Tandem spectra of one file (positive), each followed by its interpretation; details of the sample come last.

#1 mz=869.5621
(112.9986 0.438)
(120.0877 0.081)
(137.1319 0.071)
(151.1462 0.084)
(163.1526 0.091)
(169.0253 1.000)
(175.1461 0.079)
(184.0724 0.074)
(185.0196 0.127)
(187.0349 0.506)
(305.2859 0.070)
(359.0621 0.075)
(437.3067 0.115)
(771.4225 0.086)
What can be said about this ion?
Ion formula probably C44H87O12P2+. This ion alone may not settle the call. Retention time: 10.1 min.
Peaks:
- 187.0349 = C4H12O6P+
- 185.0196 = C4H10O6P+
- 175.1461 = C13H19+
- 169.0253 = C4H10O5P+
- 137.1319 = C10H17+
- 112.9986 = CH6O4P+

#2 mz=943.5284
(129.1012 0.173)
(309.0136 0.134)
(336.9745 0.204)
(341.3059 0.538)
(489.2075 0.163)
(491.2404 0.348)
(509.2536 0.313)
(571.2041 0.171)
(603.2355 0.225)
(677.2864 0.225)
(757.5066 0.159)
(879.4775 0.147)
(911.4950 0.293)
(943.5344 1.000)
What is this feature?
Precursor loses CH4O to 911.4950. No confident formula. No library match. Retention time: 10.4 min.

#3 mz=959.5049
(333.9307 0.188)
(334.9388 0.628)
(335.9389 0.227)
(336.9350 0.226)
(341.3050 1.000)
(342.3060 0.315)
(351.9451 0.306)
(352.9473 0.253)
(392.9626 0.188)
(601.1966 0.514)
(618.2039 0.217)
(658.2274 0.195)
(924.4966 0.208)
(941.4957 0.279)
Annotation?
Precursor loses H2O to 941.4957. No confident formula. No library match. Retention time: 10.4 min.

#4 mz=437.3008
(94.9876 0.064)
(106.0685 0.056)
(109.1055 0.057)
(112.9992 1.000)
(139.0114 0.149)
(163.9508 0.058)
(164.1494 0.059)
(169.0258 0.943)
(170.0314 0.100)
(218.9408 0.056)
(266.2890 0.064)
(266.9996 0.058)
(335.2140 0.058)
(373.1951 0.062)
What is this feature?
Ion formula probably C22H46O6P+. Retention time: 10.8 min.
Peaks:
- 169.0258 = C4H10O5P+
- 112.9992 = CH6O4P+

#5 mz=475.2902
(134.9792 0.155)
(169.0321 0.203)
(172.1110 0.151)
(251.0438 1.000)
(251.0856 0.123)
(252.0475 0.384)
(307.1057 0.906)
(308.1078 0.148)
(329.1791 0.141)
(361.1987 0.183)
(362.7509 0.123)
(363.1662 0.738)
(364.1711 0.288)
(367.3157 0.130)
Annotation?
Fragments with one fitting formula: 172.1110 C12H14N+. No confident formula. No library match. Retention time: 10.9 min.

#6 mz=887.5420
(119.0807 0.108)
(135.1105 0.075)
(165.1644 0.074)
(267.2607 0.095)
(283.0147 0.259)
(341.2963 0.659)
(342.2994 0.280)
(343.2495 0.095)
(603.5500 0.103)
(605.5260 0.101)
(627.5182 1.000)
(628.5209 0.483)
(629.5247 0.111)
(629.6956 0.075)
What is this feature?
Fragments with one fitting formula: 119.0807 C4H11N2O2+. No confident formula. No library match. Retention time: 11.8 min.

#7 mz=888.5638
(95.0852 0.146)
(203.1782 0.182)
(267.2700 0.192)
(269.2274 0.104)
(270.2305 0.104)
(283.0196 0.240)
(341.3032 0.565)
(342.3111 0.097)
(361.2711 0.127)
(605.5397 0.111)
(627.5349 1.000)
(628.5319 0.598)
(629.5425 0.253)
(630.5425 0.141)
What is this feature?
A weak lead: PI 36:1, C45H85O13P, [M+Na]+. The selected precursor is its M+1 isotope peak. Retention time: 12.0 min.

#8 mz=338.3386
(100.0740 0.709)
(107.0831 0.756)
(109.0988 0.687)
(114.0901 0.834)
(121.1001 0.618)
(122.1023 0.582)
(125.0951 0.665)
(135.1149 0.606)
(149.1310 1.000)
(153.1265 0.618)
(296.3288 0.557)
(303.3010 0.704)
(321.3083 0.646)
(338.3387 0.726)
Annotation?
A weak lead: FA 22:1 amide, C22H43NO, [M+H]+. A better scan would help confirm this. Retention time: 12.3 min.
Peaks:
- 338.3387 = C22H44NO+ precursor
- 303.3010 = C22H39+ (H2O + NH3 lost)
- 296.3288 = C20H42N+ (C2H2O lost)
- 153.1265 = C10H17O+
- 149.1310 = C11H17+
- 125.0951 = C8H13O+
- 121.1001 = C9H13+
- 114.0901 = C6H12NO+
- 100.0740 = C5H10NO+

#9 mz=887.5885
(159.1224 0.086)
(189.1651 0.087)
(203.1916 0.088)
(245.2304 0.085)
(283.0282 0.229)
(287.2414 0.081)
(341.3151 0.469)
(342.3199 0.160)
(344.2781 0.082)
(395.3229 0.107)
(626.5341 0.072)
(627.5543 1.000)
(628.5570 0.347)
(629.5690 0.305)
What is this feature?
Fragments with one fitting formula: 159.1224 C6H15N4O+. No confident formula. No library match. Retention time: 12.4 min.

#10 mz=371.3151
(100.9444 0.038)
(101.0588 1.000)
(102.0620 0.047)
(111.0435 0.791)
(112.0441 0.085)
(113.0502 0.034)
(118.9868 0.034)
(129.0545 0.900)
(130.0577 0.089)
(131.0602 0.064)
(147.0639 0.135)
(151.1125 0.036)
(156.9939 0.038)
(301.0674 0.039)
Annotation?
[M+H]+ of C22H42O4, probably Di(2-ethylhexyl) adipate, CCCCC(CC)COC(=O)CCCCC(=O)OCC(CC)CCCC. Retention time: 12.7 min.
Ranked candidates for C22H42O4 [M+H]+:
- 0.82 Di(2-ethylhexyl) adipate, CCCCC(CC)COC(=O)CCCCC(=O)OCC(CC)CCCC
- 0.18 none of these
Peaks:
- 147.0639 = C6H11O4+
- 129.0545 = C6H9O3+
- 111.0435 = C6H7O2+
- 101.0588 = C5H9O2+

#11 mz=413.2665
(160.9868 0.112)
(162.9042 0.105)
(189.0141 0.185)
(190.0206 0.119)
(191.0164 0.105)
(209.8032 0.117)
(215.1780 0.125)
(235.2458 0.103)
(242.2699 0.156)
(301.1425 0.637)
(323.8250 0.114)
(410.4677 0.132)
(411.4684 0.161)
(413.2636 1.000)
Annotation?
Ion formula probably C24H38NaO4+. Retention time: 12.8 min.

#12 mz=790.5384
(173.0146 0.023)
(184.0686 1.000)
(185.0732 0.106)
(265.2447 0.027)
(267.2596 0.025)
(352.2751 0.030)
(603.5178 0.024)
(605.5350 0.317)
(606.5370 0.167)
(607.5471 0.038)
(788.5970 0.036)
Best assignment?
Ion formula C45H77NO8P+; adduct and structure open. A better scan would help confirm this. Some main peaks are unassigned, so the spectrum may be mixed. Retention time: 13.1 min.

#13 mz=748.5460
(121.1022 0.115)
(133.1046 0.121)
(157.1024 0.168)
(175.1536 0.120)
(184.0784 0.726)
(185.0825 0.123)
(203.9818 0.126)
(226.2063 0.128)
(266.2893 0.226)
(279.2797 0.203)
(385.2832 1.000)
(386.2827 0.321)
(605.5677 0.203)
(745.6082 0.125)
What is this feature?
Ion formula probably C40H79NO9P+. A better scan would help confirm this. Some main peaks are unassigned, so the spectrum may be mixed. Retention time: 13.3 min.

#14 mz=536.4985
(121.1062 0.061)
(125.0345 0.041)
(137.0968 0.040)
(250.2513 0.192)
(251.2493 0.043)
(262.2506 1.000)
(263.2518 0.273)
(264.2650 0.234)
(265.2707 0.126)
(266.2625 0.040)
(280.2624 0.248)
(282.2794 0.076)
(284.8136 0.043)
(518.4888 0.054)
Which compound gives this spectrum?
Ion formula probably C34H66NO3+. A better scan would help confirm this. Retention time: 13.5 min.
Peaks:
- 518.4888 = C34H64NO2+ (H2O lost)
- 282.2794 = C18H36NO+
- 280.2624 = C18H34NO+
- 262.2506 = C18H32N+
- 250.2513 = C17H32N+

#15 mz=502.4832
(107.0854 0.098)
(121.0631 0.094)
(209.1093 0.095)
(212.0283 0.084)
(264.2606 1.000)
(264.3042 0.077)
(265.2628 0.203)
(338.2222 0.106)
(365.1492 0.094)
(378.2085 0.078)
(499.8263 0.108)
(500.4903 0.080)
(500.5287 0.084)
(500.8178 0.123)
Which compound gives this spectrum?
Fragments with one fitting formula: 107.0854 C8H11+. No confident formula. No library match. Retention time: 13.8 min.

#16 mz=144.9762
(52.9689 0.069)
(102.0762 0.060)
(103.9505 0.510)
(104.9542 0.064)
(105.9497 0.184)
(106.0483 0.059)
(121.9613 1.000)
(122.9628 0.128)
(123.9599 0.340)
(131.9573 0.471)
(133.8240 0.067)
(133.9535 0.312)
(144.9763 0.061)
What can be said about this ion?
Reads as inorganic or metal-containing ion. Retention time: 14.1 min.

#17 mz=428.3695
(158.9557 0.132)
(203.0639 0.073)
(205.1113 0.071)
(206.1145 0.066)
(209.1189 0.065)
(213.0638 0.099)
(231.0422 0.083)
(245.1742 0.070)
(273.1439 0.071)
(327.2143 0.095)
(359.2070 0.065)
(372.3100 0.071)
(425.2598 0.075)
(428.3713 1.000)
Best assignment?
Ion formula probably C25H50NO4+. A better scan would help confirm this. Retention time: 14.3 min.

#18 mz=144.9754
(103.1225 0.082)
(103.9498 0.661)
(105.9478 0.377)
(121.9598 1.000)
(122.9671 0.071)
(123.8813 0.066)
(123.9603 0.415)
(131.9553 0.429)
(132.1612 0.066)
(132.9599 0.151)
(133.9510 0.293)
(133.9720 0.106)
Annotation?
Reads as inorganic or metal-containing ion. Retention time: 14.6 min.

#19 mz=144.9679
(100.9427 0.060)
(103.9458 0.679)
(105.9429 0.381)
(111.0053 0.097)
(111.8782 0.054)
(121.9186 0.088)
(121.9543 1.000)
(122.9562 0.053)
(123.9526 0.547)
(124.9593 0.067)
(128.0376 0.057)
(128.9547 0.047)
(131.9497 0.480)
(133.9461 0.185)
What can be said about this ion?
Reads as inorganic or metal-containing ion. Retention time: 15.2 min.

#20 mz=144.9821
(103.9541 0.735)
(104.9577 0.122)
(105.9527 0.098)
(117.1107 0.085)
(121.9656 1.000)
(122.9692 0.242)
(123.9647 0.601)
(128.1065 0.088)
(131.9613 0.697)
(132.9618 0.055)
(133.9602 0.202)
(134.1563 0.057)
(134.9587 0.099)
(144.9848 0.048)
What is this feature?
Reads as inorganic or metal-containing ion. Retention time: 15.7 min.

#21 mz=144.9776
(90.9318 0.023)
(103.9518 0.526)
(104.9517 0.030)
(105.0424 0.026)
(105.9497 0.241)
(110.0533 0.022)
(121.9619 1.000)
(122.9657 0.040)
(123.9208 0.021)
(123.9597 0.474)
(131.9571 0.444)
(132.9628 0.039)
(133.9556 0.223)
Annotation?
Reads as inorganic or metal-containing ion. Retention time: 16.2 min.

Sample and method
Source: Homo sapiens
MS platform: maXis
Study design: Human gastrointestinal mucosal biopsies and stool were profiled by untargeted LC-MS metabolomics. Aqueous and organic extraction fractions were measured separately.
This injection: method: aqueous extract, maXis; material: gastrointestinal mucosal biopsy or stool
Data set: Human dataset
Accession: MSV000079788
